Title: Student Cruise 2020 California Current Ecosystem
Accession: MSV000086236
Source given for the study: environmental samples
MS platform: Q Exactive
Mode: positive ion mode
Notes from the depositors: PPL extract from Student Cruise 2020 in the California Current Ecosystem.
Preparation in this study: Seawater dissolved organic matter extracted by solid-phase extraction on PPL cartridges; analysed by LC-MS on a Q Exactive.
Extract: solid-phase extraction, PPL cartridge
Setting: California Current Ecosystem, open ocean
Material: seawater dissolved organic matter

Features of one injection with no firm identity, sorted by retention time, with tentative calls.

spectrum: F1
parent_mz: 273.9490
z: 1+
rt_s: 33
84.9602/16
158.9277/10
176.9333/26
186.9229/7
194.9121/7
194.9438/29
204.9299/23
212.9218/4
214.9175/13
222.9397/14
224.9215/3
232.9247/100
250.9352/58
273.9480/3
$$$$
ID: Reads as inorganic or metal-containing ion.

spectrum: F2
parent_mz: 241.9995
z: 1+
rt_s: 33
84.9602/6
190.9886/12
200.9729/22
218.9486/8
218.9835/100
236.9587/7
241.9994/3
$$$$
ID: Reads as inorganic or metal-containing ion.

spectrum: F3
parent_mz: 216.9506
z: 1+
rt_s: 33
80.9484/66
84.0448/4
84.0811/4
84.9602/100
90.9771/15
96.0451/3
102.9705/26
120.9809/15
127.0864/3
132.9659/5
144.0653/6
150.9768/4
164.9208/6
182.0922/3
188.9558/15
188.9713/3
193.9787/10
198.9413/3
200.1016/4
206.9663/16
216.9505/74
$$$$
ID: Reads as inorganic or metal-containing ion.

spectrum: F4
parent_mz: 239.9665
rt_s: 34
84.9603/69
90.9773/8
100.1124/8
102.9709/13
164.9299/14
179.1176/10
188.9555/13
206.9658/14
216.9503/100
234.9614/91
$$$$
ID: Reads as inorganic or metal-containing ion.

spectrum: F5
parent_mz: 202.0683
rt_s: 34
82.0269/4
112.0371/17 "C3H7NNaO2+ loss of C3H6O3"
113.0212/17 "C3H6NaO3+ loss of C3H7NO2"
143.0315/100 "C4H8NaO4+ loss of C2H5NO"
184.0583/4
202.0685/97 "precursor"
$$$$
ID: [M+Na]+ of C6H13NO5; best candidate, uncertain: Glucosamine, NC1C(O)OC(CO)C(O)C1O. Class: Organooxygen compounds.
Possible structures for C6H13NO5 [M+Na]+ (probability): Glucosamine, NC1C(O)OC(CO)C(O)C1O (56%); 2-amino-3,4,5,6-tetrahydroxyhexanal, NC(C=O)C(O)C(O)C(O)CO (10%); something else (34%)

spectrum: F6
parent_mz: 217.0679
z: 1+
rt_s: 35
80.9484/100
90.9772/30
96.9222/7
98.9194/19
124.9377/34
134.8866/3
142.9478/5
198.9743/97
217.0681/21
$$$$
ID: Reads as inorganic or metal-containing ion.

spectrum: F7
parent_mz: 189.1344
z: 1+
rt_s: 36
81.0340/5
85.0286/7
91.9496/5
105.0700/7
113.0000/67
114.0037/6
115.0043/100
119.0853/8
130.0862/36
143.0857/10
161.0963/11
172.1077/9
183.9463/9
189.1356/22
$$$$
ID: Ion formula C7H17N4O2+; adduct and structure open. This scan alone may not settle the call. Some main peaks are unassigned, so the spectrum may be mixed.

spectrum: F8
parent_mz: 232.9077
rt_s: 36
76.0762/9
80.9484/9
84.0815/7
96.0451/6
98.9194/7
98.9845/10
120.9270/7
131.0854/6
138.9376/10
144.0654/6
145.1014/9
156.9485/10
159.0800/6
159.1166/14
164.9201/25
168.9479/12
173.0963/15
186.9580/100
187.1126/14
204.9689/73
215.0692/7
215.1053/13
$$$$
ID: No confident match or formula.

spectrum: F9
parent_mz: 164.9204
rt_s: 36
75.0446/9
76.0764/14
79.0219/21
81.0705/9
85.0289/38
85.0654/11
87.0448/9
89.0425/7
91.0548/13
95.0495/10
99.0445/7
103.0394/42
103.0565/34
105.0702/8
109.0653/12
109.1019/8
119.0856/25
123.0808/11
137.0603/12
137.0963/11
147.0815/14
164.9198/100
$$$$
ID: No annotation.

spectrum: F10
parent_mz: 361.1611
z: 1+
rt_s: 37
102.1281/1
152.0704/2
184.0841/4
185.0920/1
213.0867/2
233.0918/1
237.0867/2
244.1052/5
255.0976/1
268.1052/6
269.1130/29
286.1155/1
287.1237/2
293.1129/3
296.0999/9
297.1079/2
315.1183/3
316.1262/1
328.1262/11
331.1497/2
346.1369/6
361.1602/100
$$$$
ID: Ion C15H25N2O8+, likely [M+H]+ of C15H24N2O8; structure open.

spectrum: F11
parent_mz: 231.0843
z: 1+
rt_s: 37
79.0548/3 "C6H7+"
81.0704/5 "C6H9+"
83.0497/2 "C5H7O+"
84.0450/2
86.0606/2
91.0547/3 "C7H7+"
93.0704/2 "C7H9+"
95.0496/5 "C6H7O+"
107.0859/2
109.0651/14 "C7H9O+"
110.0729/2
111.0444/2 "C6H7O2+"
127.0755/6 "C7H11O2+"
130.0864/10
137.0597/22 "C8H9O2+ loss of H7NaO4"
141.0910/10
146.0811/10
167.0816/2
169.0858/6
195.0768/2
213.1215/2
231.0843/100 "precursor"
$$$$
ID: Best ion formula, uncertain: C8H16NaO6+.

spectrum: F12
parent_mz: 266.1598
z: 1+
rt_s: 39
83.0497/19 "C5H7O+"
101.0602/26 "C5H9O2+"
103.0394/100 "C4H7O3+"
104.1073/19 "C5H14NO+"
111.0444/67 "C6H7O2+"
124.0759/64 "C7H10NO+"
127.0391/18 "C6H7O3+"
129.0547/11 "C6H9O3+"
139.0392/12 "C7H7O3+"
147.0650/13 "C6H11O4+"
164.1435/46
175.0605/13
188.1065/11
192.1021/14
192.1380/17
198.1124/24 "C10H16NO3+ loss of CH8O3"
199.0606/14
206.1175/34
234.1149/27
248.0904/17
248.1285/67
248.1652/24
$$$$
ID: Best ion formula, uncertain: C11H24NO6+. This scan alone may not settle the call.

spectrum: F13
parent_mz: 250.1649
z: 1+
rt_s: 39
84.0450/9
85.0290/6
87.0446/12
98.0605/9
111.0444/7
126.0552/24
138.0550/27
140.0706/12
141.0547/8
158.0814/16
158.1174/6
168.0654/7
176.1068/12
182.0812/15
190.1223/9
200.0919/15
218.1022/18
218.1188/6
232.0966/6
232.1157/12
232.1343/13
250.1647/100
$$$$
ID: Best ion formula, uncertain: C11H24NO5+. This spectrum alone may not be enough to confirm it.

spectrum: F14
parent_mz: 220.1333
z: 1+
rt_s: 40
82.0658/1 "C5H8N+"
83.0497/3 "C5H7O+"
84.0449/3 "C4H6NO+"
85.0289/2 "C4H5O2+"
86.0605/1 "C4H8NO+"
98.0605/1 "C5H8NO+"
110.0604/3 "C6H8NO+"
111.0443/7 "C6H7O2+"
126.0551/4 "C6H8NO2+ loss of C7H10"
128.0707/11 "C6H10NO2+ loss of C7H8"
142.0499/1
146.0813/3
146.0965/1 "C10H12N+ loss of C3H6O2"
152.0705/2 "C8H10NO2+ loss of C5H8"
160.1118/2 "C11H14N+ loss of C2H4O2"
170.0811/12
188.0918/5
188.1076/2 "C12H14NO+ loss of CH4O"
202.0865/1
202.1224/3 "C13H16NO+ loss of H2O"
202.1587/1
220.1335/100 "precursor"
$$$$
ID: Ion C13H18NO2+, likely [M+H]+ of C13H17NO2; structure open.

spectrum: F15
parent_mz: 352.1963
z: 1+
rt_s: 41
84.0451/22 "C4H6NO+"
85.0289/24 "C4H5O2+"
87.0447/24 "C4H7O2+"
88.0762/38 "C4H10NO+"
98.0605/41 "C5H8NO+"
100.0763/19 "C5H10NO+"
101.0601/21 "C5H9O2+"
110.0604/22 "C6H8NO+"
112.0761/22 "C6H10NO+"
118.0866/27 "C5H12NO2+"
126.0550/23 "C6H8NO2+"
130.0863/27 "C6H12NO2+"
142.0860/19 "C7H12NO2+"
144.1020/50 "C7H14NO2+"
160.0969/100 "C7H14NO3+"
174.1128/56 "C8H16NO3+"
307.1251/22
320.1715/66 "C14H26NO7+ loss of CH4O"
334.1368/29
334.1686/21
334.2040/32
335.1251/49
$$$$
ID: Ion C15H30NO8+, likely [M+H]+ of C15H29NO8; structure open. Class: Organooxygen compounds. This scan alone may not settle the call.
